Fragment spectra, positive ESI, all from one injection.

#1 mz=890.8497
above 20% of base peak at m/z 591.5684; 890.8436; 593.5850.
below 20% at m/z 603.5342; 589.5538; 873.8209; 619.5970; 617.5811.
Assignment: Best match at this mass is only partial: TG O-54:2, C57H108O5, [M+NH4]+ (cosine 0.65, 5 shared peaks). Retention time: 672 s.

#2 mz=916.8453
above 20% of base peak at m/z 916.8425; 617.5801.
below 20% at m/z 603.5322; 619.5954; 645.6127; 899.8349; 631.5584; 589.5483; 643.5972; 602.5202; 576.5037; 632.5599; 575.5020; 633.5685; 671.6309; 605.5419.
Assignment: Tentative composition C59H112NO5+. What was isolated is the M+2 isotope of that ion. Retention time: 667 s.

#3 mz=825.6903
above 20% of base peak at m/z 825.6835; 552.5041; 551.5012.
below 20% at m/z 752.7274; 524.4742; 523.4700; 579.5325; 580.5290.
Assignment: Ion formula C51H94NaO6+; adduct and structure open. Another ion of the same compound would help confirm this. Retention time: 685 s.

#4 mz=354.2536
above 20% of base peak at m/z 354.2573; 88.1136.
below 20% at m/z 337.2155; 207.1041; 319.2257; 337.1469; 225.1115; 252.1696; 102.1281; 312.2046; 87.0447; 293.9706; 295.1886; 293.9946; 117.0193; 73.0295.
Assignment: Low-mass fragments fit 102.1281 C6H16N+, 87.0447 C4H7O2+. Retention time: 736 s.

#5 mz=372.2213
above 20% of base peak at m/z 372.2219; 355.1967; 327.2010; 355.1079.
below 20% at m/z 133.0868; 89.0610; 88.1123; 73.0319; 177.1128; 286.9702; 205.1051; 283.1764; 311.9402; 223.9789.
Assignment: Mass differences fit NH3 to 355.1967, CH3NO to 327.2010. Low-mass fragments fit 133.0868 C6H13O3+, 88.1123 C5H14N+. Often a marker: 133.0868 (polyethylene glycol unit); isomers are possible. Retention time: 905 s.

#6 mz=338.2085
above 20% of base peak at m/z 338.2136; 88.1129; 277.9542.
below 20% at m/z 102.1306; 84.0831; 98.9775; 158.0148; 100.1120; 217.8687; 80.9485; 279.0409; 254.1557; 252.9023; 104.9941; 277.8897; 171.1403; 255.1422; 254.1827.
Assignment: Low-mass fragments fit 100.1120 C6H14N+, 88.1129 C5H14N+. Retention time: 871 s.

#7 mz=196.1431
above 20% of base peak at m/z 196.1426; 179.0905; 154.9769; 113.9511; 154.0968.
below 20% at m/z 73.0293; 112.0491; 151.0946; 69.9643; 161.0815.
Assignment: Mass differences fit C3H6 to 154.0968. Low-mass fragments fit 154.0968 C7H12N3O+. Retention time: 1024 s.

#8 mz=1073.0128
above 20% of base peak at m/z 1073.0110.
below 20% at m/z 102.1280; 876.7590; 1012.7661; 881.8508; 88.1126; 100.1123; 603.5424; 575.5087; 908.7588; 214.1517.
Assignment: Low-mass fragments fit 102.1280 C6H16N+, 100.1123 C6H14N+, 88.1126 C5H14N+. Retention time: 697 s.

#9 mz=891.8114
above 20% of base peak at m/z 891.8040.
below 20% at m/z 592.5347; 591.5335; 604.5311; 603.5414; 856.7593; 592.5048; 618.5521; 617.5303; 888.8315; 590.5214; 578.5025; 874.7759; 59.0648; 590.5015; 88.1131; 592.5791; 589.5253.
Assignment: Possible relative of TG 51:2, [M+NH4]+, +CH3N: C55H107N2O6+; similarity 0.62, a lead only. Retention time: 967 s.

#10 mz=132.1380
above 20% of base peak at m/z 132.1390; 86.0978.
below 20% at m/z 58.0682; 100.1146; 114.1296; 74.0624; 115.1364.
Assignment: Ion formula C7H18NO+; adduct and structure open. This scan alone may not settle the call. Retention time: 674 s.

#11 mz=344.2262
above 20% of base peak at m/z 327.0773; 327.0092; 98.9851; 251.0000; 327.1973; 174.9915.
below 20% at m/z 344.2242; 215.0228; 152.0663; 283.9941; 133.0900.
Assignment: Tentative composition C14H34NO8+. The call may need more than this one scan. Some main peaks are unassigned, so the spectrum may be mixed. Retention time: 898 s.

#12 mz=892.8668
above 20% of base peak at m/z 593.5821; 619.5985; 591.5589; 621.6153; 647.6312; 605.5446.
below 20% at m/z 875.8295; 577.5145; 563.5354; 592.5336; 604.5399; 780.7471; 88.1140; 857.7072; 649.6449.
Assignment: Ion formula C57H114NO5+; adduct and structure open. Retention time: 688 s.

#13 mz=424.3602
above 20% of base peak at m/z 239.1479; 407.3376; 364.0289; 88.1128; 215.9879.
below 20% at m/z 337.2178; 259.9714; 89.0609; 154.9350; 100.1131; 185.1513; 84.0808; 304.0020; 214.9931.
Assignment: Low-mass fragments fit 100.1131 C6H14N+, 88.1128 C5H14N+, 84.0808 C5H10N+. Retention time: 1152 s.

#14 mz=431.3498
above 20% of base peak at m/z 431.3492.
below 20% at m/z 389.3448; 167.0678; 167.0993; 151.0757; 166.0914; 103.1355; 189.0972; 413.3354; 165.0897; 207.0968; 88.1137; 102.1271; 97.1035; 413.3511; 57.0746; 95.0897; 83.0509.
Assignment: Tentative composition C28H47O3+. Retention time: 676 s.

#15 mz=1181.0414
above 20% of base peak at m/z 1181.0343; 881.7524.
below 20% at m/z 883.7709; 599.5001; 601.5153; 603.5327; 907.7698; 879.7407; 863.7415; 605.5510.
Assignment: Tentative composition C75H138NO8+. Retention time: 673 s.

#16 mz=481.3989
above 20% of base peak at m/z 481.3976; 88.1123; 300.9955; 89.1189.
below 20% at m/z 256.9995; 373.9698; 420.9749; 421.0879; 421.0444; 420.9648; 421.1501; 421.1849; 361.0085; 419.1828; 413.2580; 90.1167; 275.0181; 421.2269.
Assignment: Low-mass fragments fit 88.1123 C5H14N+. Retention time: 960 s.

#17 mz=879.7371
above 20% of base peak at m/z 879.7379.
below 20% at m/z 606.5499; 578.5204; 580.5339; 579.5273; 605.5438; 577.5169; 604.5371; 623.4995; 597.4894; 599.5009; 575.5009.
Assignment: Tentative composition C55H100NaO6+. The call may need more than this one scan. Retention time: 683 s.

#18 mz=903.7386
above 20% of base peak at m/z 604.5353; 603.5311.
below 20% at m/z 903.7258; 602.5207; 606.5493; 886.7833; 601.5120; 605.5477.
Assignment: Ion formula C57H100NaO6+; adduct and structure open. Another ion of the same compound would help confirm this. Retention time: 690 s.

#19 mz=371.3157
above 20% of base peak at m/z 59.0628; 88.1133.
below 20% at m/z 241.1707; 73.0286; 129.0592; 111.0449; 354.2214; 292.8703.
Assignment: Low-mass fragments fit 111.0449 C6H7O2+, 73.0286 C3H5O2+. Retention time: 1180 s.

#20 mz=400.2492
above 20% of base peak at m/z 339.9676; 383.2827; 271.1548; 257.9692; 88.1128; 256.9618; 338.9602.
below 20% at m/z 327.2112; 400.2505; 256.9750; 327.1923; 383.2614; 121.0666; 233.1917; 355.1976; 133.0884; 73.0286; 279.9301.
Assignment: Low-mass fragments fit 88.1128 C5H14N+, 73.0286 C3H5O2+. Retention time: 1094 s.

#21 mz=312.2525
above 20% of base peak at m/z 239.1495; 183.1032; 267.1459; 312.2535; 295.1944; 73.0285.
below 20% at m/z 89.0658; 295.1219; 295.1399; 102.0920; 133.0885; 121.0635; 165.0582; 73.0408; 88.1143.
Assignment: Ion formula C18H34NO3+; adduct and structure open. Retention time: 684 s.

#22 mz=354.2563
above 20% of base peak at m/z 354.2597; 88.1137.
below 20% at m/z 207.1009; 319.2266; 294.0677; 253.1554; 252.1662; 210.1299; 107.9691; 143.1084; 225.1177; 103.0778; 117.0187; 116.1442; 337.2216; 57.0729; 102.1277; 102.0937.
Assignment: Low-mass fragments fit 117.0187 C4H5O4+, 116.1442 C7H18N+. Retention time: 923 s.

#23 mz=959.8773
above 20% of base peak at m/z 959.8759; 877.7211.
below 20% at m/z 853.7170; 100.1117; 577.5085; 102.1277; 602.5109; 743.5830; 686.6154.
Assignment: Low-mass fragments fit 102.1277 C6H16N+, 100.1117 C6H14N+. Retention time: 911 s.

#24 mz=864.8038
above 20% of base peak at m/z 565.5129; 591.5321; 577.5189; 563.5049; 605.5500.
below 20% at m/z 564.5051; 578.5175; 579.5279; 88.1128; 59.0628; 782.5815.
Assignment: Ion formula C54H106NO6+; adduct and structure open. Retention time: 893 s.
Peak assignments: m/z 563.5049 C36H67O4+; m/z 577.5189 C37H69O4+; m/z 578.5175 C36H68NO4+; m/z 591.5321 C38H71O4+; m/z 605.5500 C39H73O4+

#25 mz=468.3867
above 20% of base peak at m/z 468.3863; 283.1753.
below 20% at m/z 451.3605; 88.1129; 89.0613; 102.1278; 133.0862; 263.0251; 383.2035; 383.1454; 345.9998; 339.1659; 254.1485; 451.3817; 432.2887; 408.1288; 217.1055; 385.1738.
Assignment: Likely formula C24H50O7 ([M+NH4]+, ion C24H54NO7+). Likely class: Organooxygen compounds. This scan alone may not settle the call. Retention time: 817 s.
Peak assignments: m/z 283.1753 C12H27O7+; m/z 451.3605 C24H51O7+; m/z 468.3863 C24H54NO7+ (precursor)
Candidates for C24H50O7 [M+NH4]+, with the chance of each: Hexaethylene glycol monododecyl ether, CCCCCCCCCCCCOCCOCCOCCOCCOCCOCCO, p=0.41; CCCCCCCCCCC(C)OCCOCCOCCOCCOCCOCCO (in silico), p=0.04; CCCCCCCC(CCCC)OCCOCCOCCOCCOCCOCCO, p=0.03; other, p=0.52

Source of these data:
Organism or sample type: Homo sapiens
Run details: method: QTOF positive mode; treatment: before acute exercise; material: subcutaneous adipose tissue
Study: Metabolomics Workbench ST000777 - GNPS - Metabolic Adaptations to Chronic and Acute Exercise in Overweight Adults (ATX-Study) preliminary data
Tags: Metabolomics Workbench, ST000777, MS analysis
Repository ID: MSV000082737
